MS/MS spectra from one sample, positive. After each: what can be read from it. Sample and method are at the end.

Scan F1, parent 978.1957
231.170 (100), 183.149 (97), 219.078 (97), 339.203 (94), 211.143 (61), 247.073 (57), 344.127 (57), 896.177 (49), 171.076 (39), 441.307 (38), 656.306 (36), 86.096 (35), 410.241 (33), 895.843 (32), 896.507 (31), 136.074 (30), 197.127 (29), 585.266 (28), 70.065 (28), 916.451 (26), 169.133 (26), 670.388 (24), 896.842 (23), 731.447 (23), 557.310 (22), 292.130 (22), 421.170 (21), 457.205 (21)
By mass alone: 86.096 C5H12N+, 70.065 C4H8N+. Observed at 308 s.

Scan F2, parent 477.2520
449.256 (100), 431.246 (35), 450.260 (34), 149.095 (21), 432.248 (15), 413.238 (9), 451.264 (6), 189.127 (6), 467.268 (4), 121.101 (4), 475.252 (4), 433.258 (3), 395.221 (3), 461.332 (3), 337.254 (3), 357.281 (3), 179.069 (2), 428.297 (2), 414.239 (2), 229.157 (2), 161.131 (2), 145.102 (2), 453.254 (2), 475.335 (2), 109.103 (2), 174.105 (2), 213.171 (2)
Mass differences fit CO to 449.256, CH2O2 to 431.246. Observed at 323 s.

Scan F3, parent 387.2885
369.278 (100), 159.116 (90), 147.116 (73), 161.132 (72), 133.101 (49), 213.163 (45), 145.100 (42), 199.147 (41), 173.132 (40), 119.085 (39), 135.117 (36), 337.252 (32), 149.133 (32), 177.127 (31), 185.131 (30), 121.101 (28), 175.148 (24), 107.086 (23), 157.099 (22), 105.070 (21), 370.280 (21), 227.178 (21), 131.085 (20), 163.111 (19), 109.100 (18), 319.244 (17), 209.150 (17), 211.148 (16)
[M+H-2H2O]+ of C25H42O5; probably COC(=O)CCC(C)C1CCC2C3C(O)C(O)C4CC(O)CCC4(C)C3CCC12C or a near isomer. Observed at 332 s.
Structure candidates, most likely first: COC(=O)CCC(C)C1CCC2C3C(O)C(O)C4CC(O)CCC4(C)C3CCC12C as [M+H-2H2O]+: 0.23 | COC(=O)CCC(C)C1CCC2C3C(O)CC4(O)CC(O)CCC4(C)C3CCC12C as [M+H-2H2O]+: 0.08 | COC(=O)CCC(C)C1CCC2C3CC(=O)C4CC(O)CCC4(C)C3CCC12C as [M+H-H2O]+: 0.04 | something else: 0.65

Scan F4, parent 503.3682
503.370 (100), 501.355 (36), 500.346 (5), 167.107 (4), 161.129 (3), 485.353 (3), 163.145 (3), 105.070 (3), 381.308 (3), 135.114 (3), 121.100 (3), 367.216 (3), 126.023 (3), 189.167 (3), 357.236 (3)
Ion formula probably C31H51O5+. A better scan would help confirm this. Observed at 352 s.

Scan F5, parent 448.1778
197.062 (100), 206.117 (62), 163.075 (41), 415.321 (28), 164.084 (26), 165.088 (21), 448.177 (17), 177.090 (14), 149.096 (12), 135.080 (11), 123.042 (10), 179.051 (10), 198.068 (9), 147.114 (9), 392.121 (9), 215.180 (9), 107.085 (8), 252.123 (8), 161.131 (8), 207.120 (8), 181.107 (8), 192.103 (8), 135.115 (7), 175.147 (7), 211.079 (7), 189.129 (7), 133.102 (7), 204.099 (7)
Ion C23H30NO6S+, likely [M+H]+ of C23H29NO6S; structure open. Observed at 355 s.

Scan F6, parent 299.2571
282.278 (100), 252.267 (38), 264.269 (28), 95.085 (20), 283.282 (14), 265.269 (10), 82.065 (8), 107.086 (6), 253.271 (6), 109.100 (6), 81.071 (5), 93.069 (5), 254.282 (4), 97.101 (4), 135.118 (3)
By mass alone: 95.085 C7H11+, 82.065 C5H8N+, 81.071 C6H9+. Observed at 373 s.

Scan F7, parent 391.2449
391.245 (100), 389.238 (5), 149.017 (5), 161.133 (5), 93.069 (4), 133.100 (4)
Ion formula probably C21H36NaO5+. Observed at 381 s.

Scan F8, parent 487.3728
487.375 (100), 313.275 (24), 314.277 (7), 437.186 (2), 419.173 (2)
Ion formula probably C29H52NaO4+. This ion alone may not settle the call. Observed at 388 s.

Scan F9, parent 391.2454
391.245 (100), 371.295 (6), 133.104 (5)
Composition C21H36NaO5+; not identified further. This ion alone may not settle the call. Observed at 389 s.

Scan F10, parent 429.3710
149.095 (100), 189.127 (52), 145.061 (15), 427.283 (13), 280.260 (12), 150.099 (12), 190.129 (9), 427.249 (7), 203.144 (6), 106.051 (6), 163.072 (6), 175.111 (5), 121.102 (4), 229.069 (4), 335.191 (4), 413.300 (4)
Ion C29H49O2+, likely [M+H]+ of C29H48O2; structure open. A better scan would help confirm this. Observed at 391 s.
Structure candidates for C29H48O2 [M+H]+, most likely first: Cc1c(C)c2c(c(C)c1O)CCC(C)(C=CCC(C)CCCC(C)CCCC(C)C)O2: 0.15 | Cc1c(C)c2c(c(C)c1O)CCC(C)(CCCC(C)CCCC(C)CCC1CC1C)O2: 0.04 | C=C(C)C(CCC(C)CCCC(C)C)CCC1(C)CCc2c(C)c(O)c(C)c(C)c2O1: 0.04 | CCCCCCCCCCCCCC=CCC1(C)CCc2c(C)c(O)c(C)c(C)c2O1: 0.03 | something else: 0.74

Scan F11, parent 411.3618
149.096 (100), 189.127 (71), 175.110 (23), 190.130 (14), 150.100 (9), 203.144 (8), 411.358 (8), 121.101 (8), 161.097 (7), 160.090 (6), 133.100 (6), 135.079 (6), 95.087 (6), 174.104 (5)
[M+H]+ of C29H46O; a weak lead is CC(C)=CCCC(C)CCCC(C)=CCCC1(C)CCc2cc(C)c(C)c(C)c2O1 or something close to it. Likely class: Prenol lipids. Observed at 392 s.
Structure candidates, most likely first: CC(C)=CCCC(C)CCCC(C)=CCCC1(C)CCc2cc(C)c(C)c(C)c2O1 as [M+H]+: 0.09 | CC(C)=CCCC(C)CCCC(C)CCCC1(C)CCc2c(C)c(O)c(C)c(C)c2O1 as [M+H-H2O]+: 0.06 | CC(C)=CCCC(C)CCCC(C)=CCCC1(C)CCc2c(C)cc(C)c(C)c2O1 as [M+H]+ (in silico): 0.03 | something else: 0.82

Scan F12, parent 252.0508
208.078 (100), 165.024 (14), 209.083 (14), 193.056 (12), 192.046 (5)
Ranked ion formulas (unconfirmed): C12H14NOS2+ 0.89. If right, neutral C12H13NOS2, [M+H]+. Observed at 396 s.

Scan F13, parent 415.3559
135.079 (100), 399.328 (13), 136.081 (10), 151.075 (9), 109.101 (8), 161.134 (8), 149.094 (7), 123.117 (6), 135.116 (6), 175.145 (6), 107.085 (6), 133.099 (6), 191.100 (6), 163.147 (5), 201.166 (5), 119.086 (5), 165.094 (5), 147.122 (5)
By mass alone: 135.116 C10H15+, 123.117 C9H15+, 109.101 C8H13+. Observed at 416 s.

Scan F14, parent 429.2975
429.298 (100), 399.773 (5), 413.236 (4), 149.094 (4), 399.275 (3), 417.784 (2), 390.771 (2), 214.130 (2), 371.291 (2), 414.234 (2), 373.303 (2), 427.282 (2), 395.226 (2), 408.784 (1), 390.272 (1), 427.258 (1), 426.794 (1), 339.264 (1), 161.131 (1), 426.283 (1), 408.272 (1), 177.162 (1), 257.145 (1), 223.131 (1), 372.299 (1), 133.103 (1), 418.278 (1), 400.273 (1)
Composition C25H42NaO4+; not identified further. This ion alone may not settle the call. Observed at 418 s.

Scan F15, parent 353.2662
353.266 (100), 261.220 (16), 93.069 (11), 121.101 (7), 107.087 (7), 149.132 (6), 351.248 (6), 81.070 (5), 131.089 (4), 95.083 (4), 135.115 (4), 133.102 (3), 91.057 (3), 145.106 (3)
A weak lead: MG 18:3, C21H36O4, [M+H]+. Observed at 428 s.

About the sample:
Organism or sample type: Mus musculus
Instrument: impact
Study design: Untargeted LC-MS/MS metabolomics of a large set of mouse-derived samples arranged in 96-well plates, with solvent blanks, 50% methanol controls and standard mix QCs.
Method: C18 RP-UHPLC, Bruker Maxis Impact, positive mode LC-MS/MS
